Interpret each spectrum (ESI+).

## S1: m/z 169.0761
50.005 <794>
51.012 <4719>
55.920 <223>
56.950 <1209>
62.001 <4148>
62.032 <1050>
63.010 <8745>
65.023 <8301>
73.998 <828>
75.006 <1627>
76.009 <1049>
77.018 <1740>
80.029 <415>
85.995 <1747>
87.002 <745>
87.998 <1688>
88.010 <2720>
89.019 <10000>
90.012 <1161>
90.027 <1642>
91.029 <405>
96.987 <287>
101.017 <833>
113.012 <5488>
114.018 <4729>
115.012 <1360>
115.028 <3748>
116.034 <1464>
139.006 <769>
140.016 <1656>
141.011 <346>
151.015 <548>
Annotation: Ion formula C11H9N2+; adduct and structure open. This scan alone may not settle the call. Much of the strong signal is not assigned to this ion. Retention 1.1 min.

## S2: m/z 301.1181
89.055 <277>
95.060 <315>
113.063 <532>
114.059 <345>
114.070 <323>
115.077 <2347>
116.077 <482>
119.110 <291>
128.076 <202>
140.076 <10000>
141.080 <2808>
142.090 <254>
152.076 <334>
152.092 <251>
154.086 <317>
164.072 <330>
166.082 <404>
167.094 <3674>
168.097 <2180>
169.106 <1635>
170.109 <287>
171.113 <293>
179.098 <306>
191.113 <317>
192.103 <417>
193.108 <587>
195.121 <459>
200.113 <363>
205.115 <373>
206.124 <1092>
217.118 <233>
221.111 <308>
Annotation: Ion formula C16H17N2O4+; adduct and structure open. This scan alone may not settle the call. Much of the strong signal is not assigned to this ion. Retention 1.0 min.

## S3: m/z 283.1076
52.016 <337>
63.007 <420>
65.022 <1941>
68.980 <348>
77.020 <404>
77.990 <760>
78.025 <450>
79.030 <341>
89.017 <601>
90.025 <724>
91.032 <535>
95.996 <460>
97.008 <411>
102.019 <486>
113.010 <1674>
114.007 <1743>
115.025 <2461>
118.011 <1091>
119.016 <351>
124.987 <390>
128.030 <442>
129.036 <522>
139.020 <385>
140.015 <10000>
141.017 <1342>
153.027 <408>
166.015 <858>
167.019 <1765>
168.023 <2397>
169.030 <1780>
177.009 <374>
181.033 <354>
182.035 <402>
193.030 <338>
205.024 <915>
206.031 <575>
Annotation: Ion formula C16H15N2O3+; adduct and structure open. This scan alone may not settle the call. Much of the strong signal is not assigned to this ion. Retention 1.1 min.

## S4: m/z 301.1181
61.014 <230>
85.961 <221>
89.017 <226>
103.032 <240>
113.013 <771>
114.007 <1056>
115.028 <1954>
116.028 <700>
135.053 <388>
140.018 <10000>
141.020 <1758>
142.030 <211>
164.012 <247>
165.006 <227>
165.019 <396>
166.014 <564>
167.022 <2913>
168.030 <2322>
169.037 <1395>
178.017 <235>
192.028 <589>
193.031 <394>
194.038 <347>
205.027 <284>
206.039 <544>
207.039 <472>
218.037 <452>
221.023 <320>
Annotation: Ion formula C16H17N2O4+; adduct and structure open. This scan alone may not settle the call. Retention 1.1 min.

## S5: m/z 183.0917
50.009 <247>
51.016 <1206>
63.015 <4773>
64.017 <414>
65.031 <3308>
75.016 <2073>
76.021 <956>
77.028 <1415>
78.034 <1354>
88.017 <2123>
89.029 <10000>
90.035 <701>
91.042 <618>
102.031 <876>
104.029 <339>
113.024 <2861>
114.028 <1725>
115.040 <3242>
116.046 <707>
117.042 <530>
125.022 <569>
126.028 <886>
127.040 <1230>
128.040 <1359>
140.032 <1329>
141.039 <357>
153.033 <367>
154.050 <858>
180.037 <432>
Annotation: Ion formula probably C12H11N2+. This scan alone may not settle the call. Much of the strong signal is not assigned to this ion. Retention 1.1 min.

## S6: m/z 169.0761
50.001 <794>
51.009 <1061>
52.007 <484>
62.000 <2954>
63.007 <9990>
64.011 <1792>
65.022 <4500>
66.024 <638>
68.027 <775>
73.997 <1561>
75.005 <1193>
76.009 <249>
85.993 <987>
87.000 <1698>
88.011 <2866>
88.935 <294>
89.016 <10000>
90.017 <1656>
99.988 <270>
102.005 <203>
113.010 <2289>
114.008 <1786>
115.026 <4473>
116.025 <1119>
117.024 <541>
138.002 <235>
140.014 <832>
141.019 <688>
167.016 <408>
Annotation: Ion formula C11H9N2+; adduct and structure open. This scan alone may not settle the call. Much of the strong signal is not assigned to this ion. Retention 1.0 min.

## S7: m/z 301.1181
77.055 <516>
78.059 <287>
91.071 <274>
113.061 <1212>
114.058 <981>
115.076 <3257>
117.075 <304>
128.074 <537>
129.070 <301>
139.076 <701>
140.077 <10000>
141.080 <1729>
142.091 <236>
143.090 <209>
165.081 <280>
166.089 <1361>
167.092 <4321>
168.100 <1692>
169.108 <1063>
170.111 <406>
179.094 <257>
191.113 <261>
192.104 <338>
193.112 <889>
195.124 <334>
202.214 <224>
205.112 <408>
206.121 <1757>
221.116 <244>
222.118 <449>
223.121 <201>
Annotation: Ion formula C16H17N2O4+; adduct and structure open. This scan alone may not settle the call. Much of the strong signal is not assigned to this ion. Retention 1.0 min.

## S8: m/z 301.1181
78.021 <357>
89.015 <245>
91.031 <417>
110.927 <303>
113.012 <263>
114.014 <313>
115.025 <2241>
116.029 <689>
117.028 <357>
127.022 <218>
128.018 <257>
129.023 <366>
140.014 <10000>
141.017 <1703>
142.025 <708>
142.037 <687>
143.030 <341>
152.020 <297>
154.022 <288>
160.048 <246>
166.013 <1362> C7H4NO4+
167.020 <2529>
168.025 <3359>
169.032 <2366>
170.032 <803>
173.029 <279>
192.022 <252>
192.033 <255>
193.026 <388>
195.039 <432> C8H7N2O4+
205.028 <1418>
206.031 <1068>
207.037 <428>
208.027 <207>
222.013 <204>
Annotation: C16H17N2O4+; most likely C16H16N2O4 as [M+H]+. No structure assigned. This scan alone may not settle the call. (p = 0.93). Retention 1.1 min.
Structure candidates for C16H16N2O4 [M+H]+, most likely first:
  3,4,5-trihydroxy-1-(9H-pyrido[3,4-b]indol-1-yl)pentan-1-one, O=C(CC(O)C(O)CO)c1nccc2c1[nH]c1ccccc12 0.42
  not listed 0.58

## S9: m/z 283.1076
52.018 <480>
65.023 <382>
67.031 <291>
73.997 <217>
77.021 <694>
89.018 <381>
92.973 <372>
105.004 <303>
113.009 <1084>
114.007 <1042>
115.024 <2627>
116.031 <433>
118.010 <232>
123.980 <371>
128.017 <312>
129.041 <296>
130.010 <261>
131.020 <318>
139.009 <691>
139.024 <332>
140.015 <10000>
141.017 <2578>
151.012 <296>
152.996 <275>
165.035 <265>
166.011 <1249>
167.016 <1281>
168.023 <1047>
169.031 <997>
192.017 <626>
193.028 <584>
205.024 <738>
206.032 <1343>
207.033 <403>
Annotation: Ion formula C16H15N2O3+; adduct and structure open. This scan alone may not settle the call. Retention 1.1 min.

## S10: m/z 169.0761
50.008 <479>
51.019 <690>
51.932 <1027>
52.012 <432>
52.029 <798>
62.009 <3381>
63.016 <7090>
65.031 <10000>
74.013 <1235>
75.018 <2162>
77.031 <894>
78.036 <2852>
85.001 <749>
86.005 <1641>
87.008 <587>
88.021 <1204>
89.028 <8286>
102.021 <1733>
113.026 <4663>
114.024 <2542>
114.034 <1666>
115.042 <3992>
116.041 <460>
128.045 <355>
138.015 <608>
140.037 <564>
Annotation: Ion formula C11H9N2+; adduct and structure open. This scan alone may not settle the call. Much of the strong signal is not assigned to this ion. Retention 1.1 min.

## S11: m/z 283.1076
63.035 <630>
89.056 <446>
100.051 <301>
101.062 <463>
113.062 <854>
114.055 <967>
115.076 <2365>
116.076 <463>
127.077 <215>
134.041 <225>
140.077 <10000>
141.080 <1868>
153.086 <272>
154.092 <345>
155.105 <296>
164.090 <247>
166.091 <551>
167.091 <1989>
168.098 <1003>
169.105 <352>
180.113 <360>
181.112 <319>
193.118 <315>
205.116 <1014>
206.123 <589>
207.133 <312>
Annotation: Ion formula C16H15N2O3+; adduct and structure open. This scan alone may not settle the call. Much of the strong signal is not assigned to this ion. Retention 1.0 min.

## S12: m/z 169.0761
51.021 <1547>
61.006 <521>
62.015 <2607>
63.023 <9985> C5H3+
64.018 <598>
64.027 <470>
65.038 <4470> C5H5+
67.040 <575>
74.015 <869>
75.022 <3511>
76.031 <868>
78.046 <366>
79.040 <433>
86.017 <454>
87.021 <2043>
88.032 <1373>
89.039 <10000> C7H5+
90.038 <1694>
91.039 <400>
99.020 <305>
113.038 <1830> C9H5+
114.046 <1993>
115.039 <999>
115.053 <1278> C9H7+
116.056 <415>
117.053 <498>
139.038 <397>
140.048 <2043> C10H6N+
141.050 <524>
167.060 <272>
Annotation: [M+H]+ of C11H8N2; best candidate, uncertain: Norharman, c1ccc2c(c1)[nH]c1cnccc12. (p = 0.53). Retention 1.0 min.
Structure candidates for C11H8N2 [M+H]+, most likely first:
  Norharman, c1ccc2c(c1)[nH]c1cnccc12 0.53
  C1=Cc2c[nH]c3cccc(c23)C=N1 0.04
  not listed 0.43

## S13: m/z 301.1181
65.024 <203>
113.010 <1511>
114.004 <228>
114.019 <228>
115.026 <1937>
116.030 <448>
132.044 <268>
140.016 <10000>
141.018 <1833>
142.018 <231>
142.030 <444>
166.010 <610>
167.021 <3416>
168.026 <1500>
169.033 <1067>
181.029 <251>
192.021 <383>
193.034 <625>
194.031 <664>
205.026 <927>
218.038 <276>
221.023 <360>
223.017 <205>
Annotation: Ion formula C16H17N2O4+; adduct and structure open. This scan alone may not settle the call. Much of the strong signal is not assigned to this ion. Retention 1.0 min.

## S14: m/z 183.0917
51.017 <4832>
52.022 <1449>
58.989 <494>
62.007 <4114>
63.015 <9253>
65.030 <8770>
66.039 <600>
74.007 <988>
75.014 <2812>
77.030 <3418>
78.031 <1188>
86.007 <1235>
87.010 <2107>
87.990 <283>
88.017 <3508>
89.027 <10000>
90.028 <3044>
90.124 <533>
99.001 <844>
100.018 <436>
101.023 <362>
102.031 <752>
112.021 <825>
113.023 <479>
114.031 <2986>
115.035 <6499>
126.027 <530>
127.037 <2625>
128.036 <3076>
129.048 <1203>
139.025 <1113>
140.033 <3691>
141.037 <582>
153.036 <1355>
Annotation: Ion formula probably C12H11N2+. This scan alone may not settle the call. Much of the strong signal is not assigned to this ion. Retention 1.1 min.

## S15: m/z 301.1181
55.004 <219>
75.002 <202>
78.025 <285>
82.961 <232>
86.998 <247>
88.938 <322>
89.013 <299>
90.019 <601> C2H4NO3+
91.030 <865> C5H3N2+
113.008 <1042>
114.017 <567> C4H4NO3+
115.022 <2031>
116.027 <572>
121.959 <435>
139.019 <455>
140.013 <10000>
141.014 <2355>
142.026 <270>
155.026 <406>
164.017 <228>
166.015 <986>
167.016 <7031>
168.022 <2045>
169.029 <2430>
170.043 <210>
192.016 <2075>
193.025 <1080> C8H5N2O4+
194.027 <389>
197.019 <263>
205.023 <781> C9H5N2O4+
206.027 <994>
207.035 <880>
217.015 <206>
237.014 <476>
Annotation: C16H17N2O4+; most likely C16H16N2O4 as [M+H]+. No structure assigned. Class: Harmala alkaloids. This scan alone may not settle the call. (p = 0.93). Retention 1.1 min.
Structure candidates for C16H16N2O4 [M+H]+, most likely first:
  3,4,5-trihydroxy-1-(9H-pyrido[3,4-b]indol-1-yl)pentan-1-one, O=C(CC(O)C(O)CO)c1nccc2c1[nH]c1ccccc12 0.42
  not listed 0.58

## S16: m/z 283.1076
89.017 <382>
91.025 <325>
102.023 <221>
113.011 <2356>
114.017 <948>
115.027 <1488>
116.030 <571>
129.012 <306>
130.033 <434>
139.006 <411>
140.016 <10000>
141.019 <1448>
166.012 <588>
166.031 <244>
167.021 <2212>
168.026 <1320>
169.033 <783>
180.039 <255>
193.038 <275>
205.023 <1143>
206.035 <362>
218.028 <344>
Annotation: Ion formula C16H15N2O3+; adduct and structure open. This scan alone may not settle the call. Much of the strong signal is not assigned to this ion. Retention 1.0 min.

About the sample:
Species: Antarctic bacteria
MS platform: Agilent QTOF
Study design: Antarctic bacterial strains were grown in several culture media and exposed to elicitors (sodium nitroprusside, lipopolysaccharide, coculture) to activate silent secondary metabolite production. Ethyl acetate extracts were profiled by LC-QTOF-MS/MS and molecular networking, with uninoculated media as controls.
Medium: IMA
Treatment: lipopolysaccharide (LPS)
Project: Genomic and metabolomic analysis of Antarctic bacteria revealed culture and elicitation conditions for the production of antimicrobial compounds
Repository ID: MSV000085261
